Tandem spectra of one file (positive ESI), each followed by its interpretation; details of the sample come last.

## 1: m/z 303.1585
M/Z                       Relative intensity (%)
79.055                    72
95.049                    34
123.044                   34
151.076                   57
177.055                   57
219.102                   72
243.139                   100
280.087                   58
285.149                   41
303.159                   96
Fragments with one fitting formula: 79.055 C6H7+. RT 6.1 min.

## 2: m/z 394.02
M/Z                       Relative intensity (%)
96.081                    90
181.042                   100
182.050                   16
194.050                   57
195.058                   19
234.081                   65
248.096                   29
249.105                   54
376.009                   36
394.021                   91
Fragments with one fitting formula: 96.081 C6H10N+. RT 6.1 min.

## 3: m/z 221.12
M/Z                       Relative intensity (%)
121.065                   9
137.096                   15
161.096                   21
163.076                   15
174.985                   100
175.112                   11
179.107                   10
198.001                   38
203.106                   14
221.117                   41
Unknown. RT 6.1 min.

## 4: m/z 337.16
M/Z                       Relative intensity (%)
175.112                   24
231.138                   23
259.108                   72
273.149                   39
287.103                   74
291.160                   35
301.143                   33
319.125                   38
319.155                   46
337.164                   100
Likely calcium adduct ion: CaC13H31NO4S+. RT 6.1 min.

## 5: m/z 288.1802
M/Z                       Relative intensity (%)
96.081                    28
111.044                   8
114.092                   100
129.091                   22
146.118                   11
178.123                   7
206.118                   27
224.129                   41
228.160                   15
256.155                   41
Fragments with one fitting formula: 146.118 C7H16NO2+, 129.091 C7H13O2+, 114.092 C6H12NO+, 111.044 C6H7O2+, 96.081 C6H10N+. RT 6.1 min.

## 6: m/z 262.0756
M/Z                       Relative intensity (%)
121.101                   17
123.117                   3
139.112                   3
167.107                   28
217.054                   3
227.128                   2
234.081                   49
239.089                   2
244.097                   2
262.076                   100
Reads as metal adduct ion. RT 6.1 min.

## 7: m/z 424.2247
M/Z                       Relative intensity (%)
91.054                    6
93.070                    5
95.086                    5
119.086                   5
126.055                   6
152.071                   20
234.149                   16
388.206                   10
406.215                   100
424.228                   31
Fragments with one fitting formula: 152.071 C8H10NO2+, 126.055 C6H8NO2+, 119.086 C9H11+, 93.070 C7H9+, 91.054 C7H7+. RT 6.2 min.

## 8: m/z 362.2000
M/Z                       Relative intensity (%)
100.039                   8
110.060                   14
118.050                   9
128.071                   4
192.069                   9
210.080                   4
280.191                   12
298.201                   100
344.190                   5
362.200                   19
Fragments with one fitting formula: 118.050 C4H8NO3+, 110.060 C6H8NO+, 100.039 C4H6NO2+. RT 6.2 min.

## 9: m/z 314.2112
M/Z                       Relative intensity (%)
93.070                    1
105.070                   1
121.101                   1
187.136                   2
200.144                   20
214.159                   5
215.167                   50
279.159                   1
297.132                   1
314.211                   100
Unassigned. RT 6.2 min.

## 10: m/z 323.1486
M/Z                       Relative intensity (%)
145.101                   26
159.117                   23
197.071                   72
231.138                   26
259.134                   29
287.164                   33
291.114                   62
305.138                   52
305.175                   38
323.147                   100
Fragments with one fitting formula: 159.117 C12H15+, 145.101 C11H13+. RT 6.2 min.

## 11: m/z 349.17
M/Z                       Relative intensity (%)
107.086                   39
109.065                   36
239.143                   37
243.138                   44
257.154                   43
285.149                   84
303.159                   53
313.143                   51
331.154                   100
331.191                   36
Fragments with one fitting formula: 109.065 C7H9O+, 107.086 C8H11+. RT 6.2 min.

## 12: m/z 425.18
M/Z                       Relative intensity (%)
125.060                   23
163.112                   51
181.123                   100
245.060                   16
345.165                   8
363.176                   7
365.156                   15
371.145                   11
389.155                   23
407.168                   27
Fragments with one fitting formula: 163.112 C11H15O+, 125.060 C7H9O2+. RT 6.2 min.

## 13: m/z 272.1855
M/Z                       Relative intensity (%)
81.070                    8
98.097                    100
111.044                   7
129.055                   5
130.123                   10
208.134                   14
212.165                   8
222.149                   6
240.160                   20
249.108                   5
Fragments with one fitting formula: 130.123 C7H16NO+, 111.044 C6H7O2+, 98.097 C6H12N+, 81.070 C6H9+. RT 6.3 min.

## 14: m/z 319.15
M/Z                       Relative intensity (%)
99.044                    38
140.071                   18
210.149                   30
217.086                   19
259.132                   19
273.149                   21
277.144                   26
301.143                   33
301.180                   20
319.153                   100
Fragments with one fitting formula: 99.044 C5H7O2+. RT 6.3 min.

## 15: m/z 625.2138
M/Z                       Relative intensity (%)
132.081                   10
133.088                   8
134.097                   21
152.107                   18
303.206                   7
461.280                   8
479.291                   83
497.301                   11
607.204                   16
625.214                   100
Fragments with one fitting formula: 152.107 C9H14NO+, 134.097 C9H12N+, 132.081 C9H10N+. RT 6.3 min.

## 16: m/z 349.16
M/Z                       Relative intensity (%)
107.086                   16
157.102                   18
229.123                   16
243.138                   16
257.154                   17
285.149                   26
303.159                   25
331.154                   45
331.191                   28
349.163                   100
Likely calcium adduct ion: CaC14H31NO4S+. RT 6.3 min.

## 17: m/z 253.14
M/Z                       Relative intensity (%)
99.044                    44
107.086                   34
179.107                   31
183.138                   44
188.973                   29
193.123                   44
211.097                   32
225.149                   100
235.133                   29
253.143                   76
Fragments with one fitting formula: 99.044 C5H7O2+. RT 6.4 min.

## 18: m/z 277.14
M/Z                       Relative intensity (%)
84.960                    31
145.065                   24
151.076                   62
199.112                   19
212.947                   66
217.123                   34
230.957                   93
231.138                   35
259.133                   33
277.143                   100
Unassigned. RT 6.4 min.

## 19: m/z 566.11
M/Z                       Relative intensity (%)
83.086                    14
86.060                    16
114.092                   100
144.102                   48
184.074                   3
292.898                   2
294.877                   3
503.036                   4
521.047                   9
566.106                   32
Fragments with one fitting formula: 144.102 C7H14NO2+, 114.092 C6H12NO+, 86.060 C4H8NO+, 83.086 C6H11+. RT 6.4 min.

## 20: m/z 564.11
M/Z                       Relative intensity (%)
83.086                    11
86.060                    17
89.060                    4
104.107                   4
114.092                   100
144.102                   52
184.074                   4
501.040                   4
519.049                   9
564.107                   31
Fragments with one fitting formula: 144.102 C7H14NO2+, 114.092 C6H12NO+, 86.060 C4H8NO+, 83.086 C6H11+. RT 6.4 min.

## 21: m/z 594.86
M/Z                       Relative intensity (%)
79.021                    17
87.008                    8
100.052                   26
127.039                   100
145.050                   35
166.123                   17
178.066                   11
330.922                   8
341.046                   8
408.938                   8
Fragments with one fitting formula: 127.039 C6H7O3+, 87.008 C3H3O3+. RT 6.5 min.

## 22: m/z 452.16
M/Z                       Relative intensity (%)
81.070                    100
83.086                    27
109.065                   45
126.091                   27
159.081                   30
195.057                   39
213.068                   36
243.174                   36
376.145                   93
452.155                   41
Fragments with one fitting formula: 109.065 C7H9O+, 83.086 C6H11+, 81.070 C6H9+. RT 6.5 min.

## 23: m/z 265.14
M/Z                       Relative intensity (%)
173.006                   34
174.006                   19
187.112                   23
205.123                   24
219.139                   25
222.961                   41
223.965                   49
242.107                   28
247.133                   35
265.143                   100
No confident match or formula. RT 6.6 min.

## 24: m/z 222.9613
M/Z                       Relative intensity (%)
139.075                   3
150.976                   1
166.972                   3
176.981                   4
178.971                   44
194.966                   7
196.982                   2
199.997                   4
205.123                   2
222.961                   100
Reads as inorganic or metal-containing ion. RT 6.6 min.

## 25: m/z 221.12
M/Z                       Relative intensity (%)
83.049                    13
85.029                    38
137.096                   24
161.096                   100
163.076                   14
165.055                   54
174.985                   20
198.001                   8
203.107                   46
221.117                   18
No annotation. RT 6.6 min.

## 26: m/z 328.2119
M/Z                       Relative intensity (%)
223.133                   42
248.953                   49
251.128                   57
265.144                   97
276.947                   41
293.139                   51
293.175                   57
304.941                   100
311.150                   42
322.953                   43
Unknown. RT 6.6 min.

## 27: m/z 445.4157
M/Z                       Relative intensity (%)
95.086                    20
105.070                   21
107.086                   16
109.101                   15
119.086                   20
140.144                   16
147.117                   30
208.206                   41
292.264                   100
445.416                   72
Fragments with one fitting formula: 147.117 C11H15+, 140.144 C9H18N+, 119.086 C9H11+, 109.101 C8H13+, 107.086 C8H11+, 105.070 C8H9+, 95.086 C7H11+. RT 6.6 min.

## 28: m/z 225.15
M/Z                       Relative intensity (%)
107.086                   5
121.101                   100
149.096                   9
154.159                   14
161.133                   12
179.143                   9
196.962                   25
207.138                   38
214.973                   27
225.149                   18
Fragments with one fitting formula: 161.133 C12H17+, 149.096 C10H13O+, 121.101 C9H13+, 107.086 C8H11+. RT 6.6 min.

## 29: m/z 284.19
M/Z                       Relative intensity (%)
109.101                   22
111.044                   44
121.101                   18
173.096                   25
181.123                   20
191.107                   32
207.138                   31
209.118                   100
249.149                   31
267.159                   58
Fragments with one fitting formula: 121.101 C9H13+, 109.101 C8H13+. RT 6.7 min.

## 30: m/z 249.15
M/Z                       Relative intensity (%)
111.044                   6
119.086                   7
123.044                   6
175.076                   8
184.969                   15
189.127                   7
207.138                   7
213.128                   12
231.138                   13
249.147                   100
Fragments with one fitting formula: 123.044 C7H7O2+, 119.086 C9H11+, 111.044 C6H7O2+. RT 6.7 min.

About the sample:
Source given for the study: Pseudonitzschia
MS platform: Q-Exactive
Study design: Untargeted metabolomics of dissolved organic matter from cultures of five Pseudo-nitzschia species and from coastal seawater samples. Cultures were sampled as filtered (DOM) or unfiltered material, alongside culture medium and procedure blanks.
Extract: unfiltered
Setting: coastal seawater site
Material: coastal seawater dissolved organic matter
Title: Pseudonitzschia Metabolomes
Accession: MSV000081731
